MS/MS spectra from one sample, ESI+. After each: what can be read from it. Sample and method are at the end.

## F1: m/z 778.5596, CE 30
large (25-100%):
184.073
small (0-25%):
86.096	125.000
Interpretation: Ion C41H81NO10P+, likely [M+H]+ of C41H80NO10P; structure open. Class: Glycerophospholipids. Estimated probability 0.82. The spectrum may be mixed. Retention 7.0 min.
Peak formulas, by exact mass: 184.073 C5H15NO4P+

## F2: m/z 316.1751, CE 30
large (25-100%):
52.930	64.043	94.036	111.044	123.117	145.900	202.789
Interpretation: Best ion formula, uncertain: C15H26NO6+. This scan alone may not settle the call. Some main peaks are unassigned, so the spectrum may be mixed. The spectrum may be mixed. Retention 7.0 min.

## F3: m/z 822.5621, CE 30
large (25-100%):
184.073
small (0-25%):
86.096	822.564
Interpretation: Best ion formula, uncertain: C44H82NNaO9P+. Class: Glycerophospholipids. This ion alone may not settle the call. Estimated probability 0.81. Retention 7.0 min.
Peak formulas, by exact mass: 86.096 C5H12N+; 822.564 C44H82NNaO9P+ precursor

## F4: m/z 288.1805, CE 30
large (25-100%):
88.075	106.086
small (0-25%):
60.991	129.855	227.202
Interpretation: Ion formula C14H26NO5+; adduct and structure open. This scan alone may not settle the call. Estimated probability 0.96. The spectrum may be mixed. Retention 7.0 min.
Peak formulas, by exact mass: 60.991 CHO3+; 88.075 C4H10NO+; 106.086 C4H12NO2+

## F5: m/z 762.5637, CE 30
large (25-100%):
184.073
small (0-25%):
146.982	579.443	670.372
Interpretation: Probably PS O-35:1, C41H80NO9P, as [M+H]+. This scan alone may not settle the call. Estimated probability 0.77. Retention 7.0 min.
Peak formulas, by exact mass: 184.073 C5H15NO4P+

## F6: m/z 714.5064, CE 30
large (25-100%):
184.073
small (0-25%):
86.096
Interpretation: Best ion formula, uncertain: C39H73NO8P+. Retention 7.0 min.
Peak formulas, by exact mass: 184.073 C5H15NO4P+

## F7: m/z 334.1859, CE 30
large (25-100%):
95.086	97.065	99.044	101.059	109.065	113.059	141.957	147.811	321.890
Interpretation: Ion formula C15H28NO7+; adduct and structure open. This scan alone may not settle the call. Estimated probability 0.90. Retention 7.0 min.
Peak formulas, by exact mass: 95.086 C7H11+; 97.065 C6H9O+; 99.044 C5H7O2+; 101.059 C5H9O2+; 109.065 C7H9O+; 113.059 C6H9O2+

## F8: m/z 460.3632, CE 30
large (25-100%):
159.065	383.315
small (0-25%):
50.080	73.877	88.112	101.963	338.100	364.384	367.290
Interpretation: Ion formula C25H50NO6+; adduct and structure open. This scan alone may not settle the call. Estimated probability 0.95. Retention 7.0 min.
Peak formulas, by exact mass: 159.065 C7H11O4+; 383.315 C23H43O4+

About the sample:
Source: Caenorhabditis elegans
Instrument: Thermo Orbitrap ID-X Tribrid
Medium: NGM plates with OP50, 51 mM NaCl
Time: day 1 adult
Genotype: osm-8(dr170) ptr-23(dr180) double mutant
Material: whole worms (day 1 adults)
Method: positive mode lipidomics, C18
Run details: sample source: C.Elegans tissue
Data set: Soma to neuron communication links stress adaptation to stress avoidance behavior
